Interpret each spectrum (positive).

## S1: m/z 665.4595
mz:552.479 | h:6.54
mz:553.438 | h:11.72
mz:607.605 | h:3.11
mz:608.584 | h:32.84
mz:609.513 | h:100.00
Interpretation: Ion formula C42H64O4P+; adduct and structure open. What was isolated is the M+2 isotope of that ion. Eluted at 58.7 min.

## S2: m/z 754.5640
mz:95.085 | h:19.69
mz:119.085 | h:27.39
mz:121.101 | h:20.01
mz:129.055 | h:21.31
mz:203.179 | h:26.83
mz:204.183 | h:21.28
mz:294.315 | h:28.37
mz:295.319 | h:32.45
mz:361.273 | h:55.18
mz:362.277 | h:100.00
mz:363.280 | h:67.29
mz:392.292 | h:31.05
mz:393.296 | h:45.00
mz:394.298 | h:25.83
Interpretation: Low-mass fragments fit 129.055 C6H9O3+, 121.101 C9H13+, 119.085 C9H11+, 95.085 C7H11+. No confident formula. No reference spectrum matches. Eluted at 58.5 min.

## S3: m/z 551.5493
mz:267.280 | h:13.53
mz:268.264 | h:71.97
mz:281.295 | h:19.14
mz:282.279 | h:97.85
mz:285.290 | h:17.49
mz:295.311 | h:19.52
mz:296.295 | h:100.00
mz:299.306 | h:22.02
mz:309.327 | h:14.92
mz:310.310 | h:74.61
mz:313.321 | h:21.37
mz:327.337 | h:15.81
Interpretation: Tentatively N-[2-(hexadecanoylamino)ethyl]heptadecanamide, CCCCCCCCCCCCCCCCC(=O)NCCNC(=O)CCCCCCCCCCCCCCC or a related isomer (C35H70N2O2, [M+H]+). Likely class: Fatty Acyls. Estimated probability 0.57. Eluted at 58.4 min.
Annotated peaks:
- 267.280 C17H35N2+
- 268.264 C17H34NO+
- 281.295 C18H37N2+
- 282.279 C18H36NO+
- 285.290 C17H37N2O+
- 295.311 C19H39N2+
- 296.295 C19H38NO+
- 299.306 C18H39N2O+
- 309.327 C20H41N2+
- 310.310 C20H40NO+
- 313.321 C19H41N2O+
- 327.337 C20H43N2O+
Structure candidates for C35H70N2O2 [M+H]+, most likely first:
- N-[2-(hexadecanoylamino)ethyl]heptadecanamide, CCCCCCCCCCCCCCCCC(=O)NCCNC(=O)CCCCCCCCCCCCCCC, p=57%
- N-[3-(hexadecanoylamino)propyl]hexadecanamide, CCCCCCCCCCCCCCCC(=O)NCCCNC(=O)CCCCCCCCCCCCCCC, p=8%
- other, p=35%

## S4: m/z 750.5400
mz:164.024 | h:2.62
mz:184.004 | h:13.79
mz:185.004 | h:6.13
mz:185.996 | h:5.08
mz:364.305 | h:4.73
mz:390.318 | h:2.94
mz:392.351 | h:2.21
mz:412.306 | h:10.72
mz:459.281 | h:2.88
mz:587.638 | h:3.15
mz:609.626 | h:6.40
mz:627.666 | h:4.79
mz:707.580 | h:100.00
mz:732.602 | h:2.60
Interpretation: Ion formula C41H78NNaO7P+; adduct and structure open. This scan alone may not settle the call. Much of the strong signal is not assigned to this ion. Eluted at 58.2 min.

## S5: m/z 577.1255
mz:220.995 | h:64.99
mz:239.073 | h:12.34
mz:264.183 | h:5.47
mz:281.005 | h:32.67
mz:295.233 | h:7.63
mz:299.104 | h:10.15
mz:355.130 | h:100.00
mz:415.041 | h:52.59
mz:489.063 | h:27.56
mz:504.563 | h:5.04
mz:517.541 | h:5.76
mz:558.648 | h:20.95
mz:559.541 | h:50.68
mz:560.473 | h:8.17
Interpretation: Likely siloxane background ion. This scan alone may not settle the call. Estimated probability 0.93. Eluted at 58.7 min.

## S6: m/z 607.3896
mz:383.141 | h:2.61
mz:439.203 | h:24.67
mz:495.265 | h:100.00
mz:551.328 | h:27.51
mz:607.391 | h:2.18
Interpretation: Likely formula C38H55O4P ([M+H]+, ion C38H56O4P+). Likely class: Organic phosphoric acids and derivatives. Estimated probability 0.88. Eluted at 58.7 min.
Annotated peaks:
- 439.203 C26H32O4P+
- 495.265 C30H40O4P+
- 551.328 C34H48O4P+ (C4H8 lost)
- 607.391 precursor
Structure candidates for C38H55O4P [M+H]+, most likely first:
- CC(C)(C)c1ccc(OP(=O)(Oc2ccc(C(C)(C)C)cc2C(C)(C)C)Oc2ccc(C(C)(C)C)cc2C(C)(C)C)cc1 (in silico), p=16%
- (2-tert-butylphenyl) bis(2,4-ditert-butylphenyl) phosphate, CC(C)(C)c1ccc(OP(=O)(Oc2ccccc2C(C)(C)C)Oc2ccc(C(C)(C)C)cc2C(C)(C)C)c(C(C)(C)C)c1, p=4%
- other, p=80%

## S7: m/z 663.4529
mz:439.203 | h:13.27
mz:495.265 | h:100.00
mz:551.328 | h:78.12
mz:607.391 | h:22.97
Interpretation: [M+H]+ of C42H63O4P; probably Tris(2,4-di-tert-butylphenyl)phosphate, CC(C)(C)c1ccc(OP(=O)(Oc2ccc(C(C)(C)C)cc2C(C)(C)C)Oc2ccc(C(C)(C)C)cc2C(C)(C)C)c(C(C)(C)C)c1 or a near isomer. Likely class: Organic phosphoric acids and derivatives. Estimated probability 0.75. Eluted at 58.6 min.
Annotated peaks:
- 439.203 C26H32O4P+
- 495.265 C30H40O4P+
- 551.328 C34H48O4P+
- 607.391 C38H56O4P+ (C4H8 lost)
Structure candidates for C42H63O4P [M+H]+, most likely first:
- Tris(2,4-di-tert-butylphenyl)phosphate, CC(C)(C)c1ccc(OP(=O)(Oc2ccc(C(C)(C)C)cc2C(C)(C)C)Oc2ccc(C(C)(C)C)cc2C(C)(C)C)c(C(C)(C)C)c1, p=40%
- tris(3,5-ditert-butylphenyl) phosphate, CC(C)(C)c1cc(OP(=O)(Oc2cc(C(C)(C)C)cc(C(C)(C)C)c2)Oc2cc(C(C)(C)C)cc(C(C)(C)C)c2)cc(C(C)(C)C)c1, p=4%
- other, p=56%

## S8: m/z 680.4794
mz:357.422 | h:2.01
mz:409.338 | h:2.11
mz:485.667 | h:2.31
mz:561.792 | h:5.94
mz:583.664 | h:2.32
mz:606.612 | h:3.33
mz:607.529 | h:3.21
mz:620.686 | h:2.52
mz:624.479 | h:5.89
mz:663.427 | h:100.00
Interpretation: Ion formula C42H67NO4P+; adduct and structure open. Another ion of the same compound would help confirm this. Much of the strong signal is not assigned to this ion. Eluted at 58.7 min.

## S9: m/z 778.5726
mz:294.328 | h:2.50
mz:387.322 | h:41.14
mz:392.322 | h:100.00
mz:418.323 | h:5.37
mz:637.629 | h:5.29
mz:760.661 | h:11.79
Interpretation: Best ion formula, uncertain: C45H81NO7P+. This scan alone may not settle the call. Eluted at 58.8 min.

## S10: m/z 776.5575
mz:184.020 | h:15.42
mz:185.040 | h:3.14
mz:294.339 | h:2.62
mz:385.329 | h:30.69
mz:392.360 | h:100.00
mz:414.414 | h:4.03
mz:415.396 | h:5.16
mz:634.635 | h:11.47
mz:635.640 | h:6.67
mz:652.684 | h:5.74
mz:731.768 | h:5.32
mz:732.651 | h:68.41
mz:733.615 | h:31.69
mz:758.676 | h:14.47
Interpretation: Best ion formula, uncertain: C45H79NO7P+. Eluted at 58.3 min.

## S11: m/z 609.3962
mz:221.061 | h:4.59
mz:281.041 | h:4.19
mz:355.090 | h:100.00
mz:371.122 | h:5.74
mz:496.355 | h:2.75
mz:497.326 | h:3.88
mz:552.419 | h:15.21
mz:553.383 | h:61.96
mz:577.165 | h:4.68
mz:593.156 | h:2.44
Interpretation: Best ion formula, uncertain: C38H56O4P+. What was isolated is the M+2 isotope of that ion. Eluted at 58.8 min.

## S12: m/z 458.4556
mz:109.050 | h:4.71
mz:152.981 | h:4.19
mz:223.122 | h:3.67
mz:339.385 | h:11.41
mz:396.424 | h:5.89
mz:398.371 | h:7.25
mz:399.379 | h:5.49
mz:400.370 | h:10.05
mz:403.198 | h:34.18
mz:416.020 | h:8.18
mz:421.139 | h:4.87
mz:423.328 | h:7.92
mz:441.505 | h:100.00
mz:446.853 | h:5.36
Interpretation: Best ion formula, uncertain: C28H60NO3+. This scan alone may not settle the call. Much of the strong signal is not assigned to this ion. Eluted at 58.2 min.

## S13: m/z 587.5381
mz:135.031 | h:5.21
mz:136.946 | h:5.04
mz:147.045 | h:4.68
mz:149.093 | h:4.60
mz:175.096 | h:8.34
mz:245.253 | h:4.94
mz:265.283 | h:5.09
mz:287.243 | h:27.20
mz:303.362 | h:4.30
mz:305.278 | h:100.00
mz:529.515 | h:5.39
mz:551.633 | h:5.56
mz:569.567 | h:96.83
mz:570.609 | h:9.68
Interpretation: Best ion formula, uncertain: C39H71O3+. This scan alone may not settle the call. Much of the strong signal is not assigned to this ion. Eluted at 58.2 min.

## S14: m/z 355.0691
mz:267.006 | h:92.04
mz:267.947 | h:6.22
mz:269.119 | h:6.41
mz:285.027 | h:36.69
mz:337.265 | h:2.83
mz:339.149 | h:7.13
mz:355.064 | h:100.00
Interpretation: Likely siloxane background ion. This scan alone may not settle the call. Estimated probability 0.93. Eluted at 58.7 min.

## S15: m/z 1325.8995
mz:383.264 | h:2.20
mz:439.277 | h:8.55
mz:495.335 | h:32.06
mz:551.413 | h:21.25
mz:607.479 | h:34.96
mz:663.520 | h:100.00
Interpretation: Ion formula C84H127O8P2+; adduct and structure open. Another ion of the same compound would help confirm this. Much of the strong signal is not assigned to this ion. Eluted at 58.8 min.

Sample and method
Source: Homo sapiens
Acquired on: LTQ Orbitrap Velos
Study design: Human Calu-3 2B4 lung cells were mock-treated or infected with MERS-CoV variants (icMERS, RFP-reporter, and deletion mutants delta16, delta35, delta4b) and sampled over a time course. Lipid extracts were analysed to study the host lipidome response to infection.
Sample metadata: material: Calu-3 2B4 cells; method: lipidomics, positive mode; treatment: MERS-CoV delta35 mutant infection; time: 18 hours
Dataset: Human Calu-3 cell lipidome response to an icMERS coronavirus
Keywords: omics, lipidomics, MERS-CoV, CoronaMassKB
